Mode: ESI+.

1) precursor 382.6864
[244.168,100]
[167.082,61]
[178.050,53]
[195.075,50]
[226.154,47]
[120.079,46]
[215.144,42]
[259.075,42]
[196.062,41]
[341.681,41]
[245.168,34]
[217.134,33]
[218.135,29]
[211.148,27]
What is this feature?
No formula scored well. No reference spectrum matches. Observed at 157 s.

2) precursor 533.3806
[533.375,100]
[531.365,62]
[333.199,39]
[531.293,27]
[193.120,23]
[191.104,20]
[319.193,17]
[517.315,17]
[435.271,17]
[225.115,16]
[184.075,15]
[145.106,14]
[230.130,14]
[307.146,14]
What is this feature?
No formula scored well. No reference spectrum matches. Observed at 293 s.

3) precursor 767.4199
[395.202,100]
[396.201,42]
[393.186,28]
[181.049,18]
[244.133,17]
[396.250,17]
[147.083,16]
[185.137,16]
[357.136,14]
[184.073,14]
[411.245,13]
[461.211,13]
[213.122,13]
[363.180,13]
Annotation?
Likely formula C19H32O7 ([2M+Na]+, ion C38H64NaO14+). This ion alone may not settle the call. Observed at 204 s.
Peaks:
m/z 184.073 C9H12O4+•
m/z 181.049 C9H9O4+

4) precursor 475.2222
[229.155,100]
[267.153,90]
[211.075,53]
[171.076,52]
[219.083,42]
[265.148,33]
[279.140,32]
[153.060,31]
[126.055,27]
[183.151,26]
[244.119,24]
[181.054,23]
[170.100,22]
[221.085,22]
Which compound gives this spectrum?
Small ions: 126.055 C6H8NO2+. No formula scored well. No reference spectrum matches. Observed at 181 s.

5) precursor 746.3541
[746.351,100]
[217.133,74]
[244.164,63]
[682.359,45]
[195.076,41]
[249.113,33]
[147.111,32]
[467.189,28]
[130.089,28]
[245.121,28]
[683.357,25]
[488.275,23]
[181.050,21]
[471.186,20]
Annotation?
Best ion formula, uncertain: C35H52N7O9S+. The call may need more than this one scan. Observed at 172 s.
Chance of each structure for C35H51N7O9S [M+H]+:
CS(=O)CCC(NC(=O)C1CCC(=O)N1)C(=O)N1CCCC1C(=O)NC(Cc1ccccc1)C(=O)N1CCCC1C(=O)NC(CCCCN)C(=O)O (in silico) 12%
not listed 88%
Peaks:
m/z 746.351 C35H52N7O9S+ precursor
m/z 217.133 C13H17N2O+
m/z 195.076 C9H11N2O3+

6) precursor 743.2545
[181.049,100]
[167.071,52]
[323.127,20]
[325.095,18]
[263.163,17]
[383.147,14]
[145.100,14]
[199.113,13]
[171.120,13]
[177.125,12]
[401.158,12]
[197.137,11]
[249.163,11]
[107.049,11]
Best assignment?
Best ion formula, uncertain: C37H43O16+. Observed at 224 s.
Peaks:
m/z 401.158 C22H25O7+
m/z 383.147 C22H23O6+
m/z 323.127 C20H19O4+
m/z 263.163 C16H23O3+
m/z 249.163 C19H21+
m/z 199.113 C14H15O+
m/z 181.049 C9H9O4+
m/z 167.071 C9H11O3+
m/z 107.049 C7H7O+

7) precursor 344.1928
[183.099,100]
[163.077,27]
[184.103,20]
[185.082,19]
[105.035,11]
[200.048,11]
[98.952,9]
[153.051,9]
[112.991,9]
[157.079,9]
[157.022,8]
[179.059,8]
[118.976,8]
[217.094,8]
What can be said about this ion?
No formula scored well. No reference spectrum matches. Observed at 54 s.

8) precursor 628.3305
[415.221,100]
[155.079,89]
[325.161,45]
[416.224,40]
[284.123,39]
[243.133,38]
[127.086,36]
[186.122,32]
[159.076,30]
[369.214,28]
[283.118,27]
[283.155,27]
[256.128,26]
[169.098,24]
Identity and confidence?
Small ions: 159.076 C6H11N2O3+. No formula scored well. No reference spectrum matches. Observed at 173 s.

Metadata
Organism listed for the study: Homo sapiens
MS platform: maXis
Study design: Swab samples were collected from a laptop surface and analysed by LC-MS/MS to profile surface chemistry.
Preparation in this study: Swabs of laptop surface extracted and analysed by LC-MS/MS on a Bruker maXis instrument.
Sample: setting: laptop surface; material: laptop surface swab
Data set: laptop v3
Keywords: Laptop
